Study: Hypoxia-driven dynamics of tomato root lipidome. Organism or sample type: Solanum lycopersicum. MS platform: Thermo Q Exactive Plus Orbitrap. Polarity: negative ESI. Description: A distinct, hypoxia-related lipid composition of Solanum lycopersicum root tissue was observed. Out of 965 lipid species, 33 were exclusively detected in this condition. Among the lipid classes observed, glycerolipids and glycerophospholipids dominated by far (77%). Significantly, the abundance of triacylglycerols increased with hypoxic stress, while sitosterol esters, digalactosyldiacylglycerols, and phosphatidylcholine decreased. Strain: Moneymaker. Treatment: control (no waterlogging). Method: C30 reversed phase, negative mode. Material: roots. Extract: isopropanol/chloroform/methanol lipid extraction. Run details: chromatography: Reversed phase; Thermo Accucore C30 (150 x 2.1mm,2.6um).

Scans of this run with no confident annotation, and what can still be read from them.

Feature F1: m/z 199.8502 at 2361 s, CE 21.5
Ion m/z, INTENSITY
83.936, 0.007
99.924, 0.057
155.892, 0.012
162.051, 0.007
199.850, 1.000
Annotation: Likely inorganic or metal-containing ion. Estimated probability 0.65.

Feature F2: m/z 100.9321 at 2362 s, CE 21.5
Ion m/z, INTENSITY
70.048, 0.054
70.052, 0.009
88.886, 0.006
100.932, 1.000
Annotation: Likely inorganic or metal-containing ion. A better scan would help confirm this. Estimated probability 0.78.

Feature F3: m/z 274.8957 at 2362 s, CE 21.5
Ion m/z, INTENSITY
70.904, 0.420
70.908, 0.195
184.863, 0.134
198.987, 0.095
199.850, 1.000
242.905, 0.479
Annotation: Likely inorganic or metal-containing ion. Estimated probability 0.80.
